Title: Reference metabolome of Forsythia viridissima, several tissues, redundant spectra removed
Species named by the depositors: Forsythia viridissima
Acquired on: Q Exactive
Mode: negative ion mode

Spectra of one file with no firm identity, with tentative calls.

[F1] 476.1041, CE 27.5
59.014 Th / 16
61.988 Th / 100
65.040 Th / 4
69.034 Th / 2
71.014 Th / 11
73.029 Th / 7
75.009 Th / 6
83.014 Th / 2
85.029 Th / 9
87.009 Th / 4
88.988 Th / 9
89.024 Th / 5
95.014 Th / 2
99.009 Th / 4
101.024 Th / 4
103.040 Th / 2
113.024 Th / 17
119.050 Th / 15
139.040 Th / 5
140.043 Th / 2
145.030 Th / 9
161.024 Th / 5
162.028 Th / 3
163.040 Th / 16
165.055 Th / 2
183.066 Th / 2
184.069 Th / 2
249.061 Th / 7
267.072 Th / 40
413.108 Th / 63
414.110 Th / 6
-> Fragments with one fitting formula: 139.040 C7H7O3-, 113.024 C5H5O3-, 89.024 C3H5O3-, 85.029 C4H5O2-, 75.009 C2H3O3-, 73.029 C3H5O2-, 71.014 C3H3O2-, 59.014 C2H3O2-.

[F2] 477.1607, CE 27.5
57.034 Th / 4
59.014 Th / 27 C2H3O2-
71.014 Th / 39 C3H3O2-
85.029 Th / 36 C4H5O2-
87.009 Th / 3
89.024 Th / 23 C3H5O3-
95.014 Th / 15 C5H3O2-
101.024 Th / 10 C4H5O3-
108.022 Th / 51 C6H4O2-•
109.029 Th / 2
113.024 Th / 100 C5H5O3-
119.035 Th / 6 C4H7O4-
123.045 Th / 6 C7H7O2-
131.035 Th / 2
135.045 Th / 4
139.040 Th / 3
143.035 Th / 6 C6H7O4-
150.032 Th / 4
151.040 Th / 13 C8H7O3-
161.045 Th / 19 C6H9O5-
179.056 Th / 7 C6H11O6-
315.110 Th / 3
389.108 Th / 4
459.150 Th / 4
-> Tentatively Scroside D, OCC1OC(OC2C(O)C(CO)OC(OCCc3ccc(O)c(O)c3)C2O)C(O)C(O)C1O or a related isomer (C20H30O13, [M-H]-).

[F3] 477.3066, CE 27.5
55.019 Th / 1
57.034 Th / 3 C3H5O-
59.014 Th / 20 C2H3O2-
61.988 Th / 2
71.014 Th / 11 C3H3O2-
72.993 Th / 1
73.029 Th / 1 C3H5O2-
83.014 Th / 1
85.029 Th / 3 C4H5O2-
87.009 Th / 1 C3H3O3-
89.024 Th / 10 C3H5O3-
95.014 Th / 1
101.024 Th / 9 C4H5O3-
113.024 Th / 5 C5H5O3-
119.035 Th / 4 C4H7O4-
133.029 Th / 1
135.045 Th / 1
145.029 Th / 2 C9H5O2-
149.061 Th / 2 C9H9O2-
161.025 Th / 5 C9H5O3-
161.045 Th / 1
187.040 Th / 1
225.222 Th / 2 C15H29O-
237.222 Th / 2 C16H29O-
253.217 Th / 7 C16H29O2-
269.248 Th / 7 C17H33O2-
270.252 Th / 1
283.265 Th / 1
297.243 Th / 1
299.258 Th / 1
311.260 Th / 1
315.201 Th / 2
315.254 Th / 31
316.256 Th / 3
477.306 Th / 100 C24H45O9- precursor
-> Likely formula C24H46O9 ([M-H]-, ion C24H45O9-). Class: Fatty Acyls.
Chance of each structure for C24H46O9 [M-H]-: CCCCCCCCC(OC1OC(CO)C(O)C(O)C1O)C(O)CCCCCCCC(=O)O (in silico) (8%) | CCCCCCCCC(O)C(CCCCCCCC(=O)O)OC1OC(CO)C(O)C(O)C1O (in silico) (7%) | not listed (85%)

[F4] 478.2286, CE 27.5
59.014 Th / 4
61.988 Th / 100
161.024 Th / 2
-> Candidate ion formulas, none certain: C21H36NO11- 0.50.

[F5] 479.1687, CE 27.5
58.006 Th / 5
59.014 Th / 100 C2H3O2-
61.988 Th / 27
71.014 Th / 62 C3H3O2-
72.993 Th / 4 C2HO3-
73.029 Th / 5 C3H5O2-
81.035 Th / 6 C5H5O-
83.014 Th / 4 C4H3O2-
85.029 Th / 12 C4H5O2-
87.009 Th / 4 C3H3O3-
89.024 Th / 79 C3H5O3-
95.014 Th / 4
95.050 Th / 4 C6H7O-
99.009 Th / 3
99.045 Th / 10 C5H7O2-
101.024 Th / 33 C4H5O3-
107.050 Th / 4 C7H7O-
113.024 Th / 23 C5H5O3-
113.060 Th / 3
119.035 Th / 32 C4H7O4-
131.035 Th / 5 C5H7O4-
139.077 Th / 3
143.035 Th / 10 C6H7O4-
149.045 Th / 3
159.117 Th / 3
161.045 Th / 11 C6H9O5-
179.056 Th / 30 C6H11O6-
187.113 Th / 38 C13H15O-
219.138 Th / 8
231.103 Th / 6 C14H15O3-
263.128 Th / 47
264.133 Th / 2
287.202 Th / 2
363.180 Th / 2
443.192 Th / 26 C21H31O10- (HCl lost)
-> Tentative composition C21H32ClO10-.

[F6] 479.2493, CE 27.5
59.014 Th / 100 C2H3O2-
87.045 Th / 8 C4H7O2-
-> Tentative composition C22H39O11-.

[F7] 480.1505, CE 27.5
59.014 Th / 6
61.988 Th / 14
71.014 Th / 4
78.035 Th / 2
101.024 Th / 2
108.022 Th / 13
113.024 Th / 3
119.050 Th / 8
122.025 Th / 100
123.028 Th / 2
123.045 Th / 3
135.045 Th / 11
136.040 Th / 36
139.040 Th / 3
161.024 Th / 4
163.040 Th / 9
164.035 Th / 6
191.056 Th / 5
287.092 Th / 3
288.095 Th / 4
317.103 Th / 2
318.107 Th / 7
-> Fragments with one fitting formula: 164.035 C8H6NO3-, 136.040 C7H6NO2-, 119.050 C8H7O-, 59.014 C2H3O2-.

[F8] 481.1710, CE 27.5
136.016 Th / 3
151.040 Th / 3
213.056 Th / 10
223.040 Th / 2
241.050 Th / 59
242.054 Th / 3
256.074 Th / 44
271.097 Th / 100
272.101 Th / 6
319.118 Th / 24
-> Likely formula C23H30O11 ([M-H]-, ion C23H29O11-).

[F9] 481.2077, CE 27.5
59.014 Th / 6 C2H3O2-
61.988 Th / 16
71.014 Th / 11 C3H3O2-
73.029 Th / 3
85.030 Th / 4 C4H5O2-
87.009 Th / 3
93.035 Th / 11 C6H5O-
101.024 Th / 7 C4H5O3-
107.050 Th / 94 C7H7O-
113.024 Th / 6 C5H5O3-
141.128 Th / 2
151.040 Th / 33 C8H7O3-
161.046 Th / 7 C6H9O5-
173.045 Th / 6 C7H9O5-
185.118 Th / 100 C10H17O3-
186.122 Th / 3
199.133 Th / 2
227.129 Th / 3
449.145 Th / 5
-> Tentative composition C24H33O10-.

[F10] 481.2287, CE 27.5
58.006 Th / 2
59.014 Th / 20 C2H3O2-
71.014 Th / 20 C3H3O2-
73.029 Th / 4
83.014 Th / 2
85.029 Th / 9 C4H5O2-
87.009 Th / 2
89.024 Th / 17 C3H5O3-
93.035 Th / 3
101.024 Th / 13 C4H5O3-
113.024 Th / 6 C5H5O3-
119.035 Th / 7 C4H7O4-
125.024 Th / 2
133.051 Th / 6 C5H9O4-
141.128 Th / 4
151.061 Th / 13 C5H11O5-
161.024 Th / 4 C9H5O3-
161.045 Th / 2
168.006 Th / 3
171.139 Th / 6 C10H19O2-
175.061 Th / 6 C7H11O5-
179.056 Th / 4
185.118 Th / 100 C10H17O3-
186.122 Th / 3
191.056 Th / 43 C7H11O6-
199.134 Th / 16 C11H19O3-
209.118 Th / 4
227.129 Th / 16 C12H19O4-
257.139 Th / 2
295.103 Th / 24
313.114 Th / 22 C11H21O10-
449.145 Th / 4
481.223 Th / 5
-> Tentative composition C21H37O12-.

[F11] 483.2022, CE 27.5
59.014 Th / 54 C2H3O2-
61.988 Th / 3
151.040 Th / 3 C8H7O3-
161.024 Th / 2 C9H5O3-
162.032 Th / 3
173.060 Th / 2
175.039 Th / 2
176.047 Th / 2
177.019 Th / 3 C9H5O4-
177.055 Th / 2 C10H9O3-
189.055 Th / 4 C11H9O3-
190.027 Th / 12 C10H6O4-•
190.063 Th / 3
191.035 Th / 7 C10H7O4-
191.071 Th / 7 C11H11O3-
192.041 Th / 2
201.055 Th / 3 C12H9O3-
202.064 Th / 2
203.035 Th / 5 C11H7O4-
203.071 Th / 3 C12H11O3-
204.042 Th / 4
205.050 Th / 27 C11H9O4-
217.051 Th / 3 C12H9O4-
218.058 Th / 5
219.066 Th / 27 C12H11O4-
220.071 Th / 2
230.057 Th / 2
231.066 Th / 7
233.081 Th / 3
247.059 Th / 2
259.098 Th / 3 C15H15O4-
425.160 Th / 13 C24H25O7- (C3H6O lost)
454.163 Th / 2
467.175 Th / 4
468.178 Th / 8
483.202 Th / 100 C27H31O8- precursor
-> Tentative composition C27H31O8-.

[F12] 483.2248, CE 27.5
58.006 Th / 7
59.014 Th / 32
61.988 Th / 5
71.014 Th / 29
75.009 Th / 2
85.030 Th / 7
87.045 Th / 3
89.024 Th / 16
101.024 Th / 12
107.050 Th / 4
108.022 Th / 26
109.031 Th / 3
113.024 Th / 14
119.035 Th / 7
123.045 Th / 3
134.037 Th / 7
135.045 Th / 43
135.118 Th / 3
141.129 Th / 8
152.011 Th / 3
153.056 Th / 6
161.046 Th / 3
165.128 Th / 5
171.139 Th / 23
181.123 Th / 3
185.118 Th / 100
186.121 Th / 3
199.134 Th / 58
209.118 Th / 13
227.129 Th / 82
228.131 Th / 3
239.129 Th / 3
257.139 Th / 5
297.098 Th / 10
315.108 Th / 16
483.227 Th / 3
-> Fragments with one fitting formula: 153.056 C8H9O3-, 141.129 C9H17O-, 113.024 C5H5O3-, 101.024 C4H5O3-, 89.024 C3H5O3-, 85.030 C4H5O2-, 71.014 C3H3O2-, 59.014 C2H3O2-.

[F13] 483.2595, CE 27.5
59.014 Th / 100 C2H3O2-
-> Tentative composition C25H39O9-.

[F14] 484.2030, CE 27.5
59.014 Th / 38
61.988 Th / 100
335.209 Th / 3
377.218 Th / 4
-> Fragments with one fitting formula: 59.014 C2H3O2-. Candidate ion formulas, none certain: C19H34NO13- 0.74.

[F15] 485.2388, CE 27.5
59.014 Th / 100 C2H3O2-
71.014 Th / 30 C3H3O2-
73.029 Th / 47 C3H5O2-
83.014 Th / 12 C4H3O2-
85.029 Th / 8 C4H5O2-
89.024 Th / 8 C3H5O3-
95.014 Th / 2
99.045 Th / 7 C5H7O2-
101.024 Th / 41 C4H5O3-
107.050 Th / 3
113.024 Th / 18 C5H5O3-
119.035 Th / 3
125.024 Th / 3
131.035 Th / 4
139.077 Th / 2
143.035 Th / 3
149.045 Th / 3
161.045 Th / 7 C6H9O5-
187.113 Th / 24 C13H15O-
219.139 Th / 6 C14H19O2-
231.102 Th / 3
263.128 Th / 30
264.131 Th / 2
369.096 Th / 3
-> Tentative composition C24H37O10-.

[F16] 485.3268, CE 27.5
57.034 Th / 1
59.014 Th / 13 C2H3O2-
61.988 Th / 1
71.014 Th / 6 C3H3O2-
73.029 Th / 2 C3H5O2-
83.014 Th / 1 C4H3O2-
85.030 Th / 2 C4H5O2-
89.024 Th / 4 C3H5O3-
95.014 Th / 1 C5H3O2-
99.009 Th / 1 C4H3O3-
101.024 Th / 4 C4H5O3-
113.024 Th / 4 C5H5O3-
119.035 Th / 1 C4H7O4-
125.024 Th / 1 C6H5O3-
131.035 Th / 1 C5H7O4-
143.035 Th / 1 C6H7O4-
149.045 Th / 2 C5H9O5-
161.045 Th / 1 C6H9O5-
187.113 Th / 1 C13H15O-
191.056 Th / 1
219.139 Th / 1
263.128 Th / 1
293.086 Th / 1
485.327 Th / 100 C30H45O5- precursor
-> Tentative composition C30H45O5-.
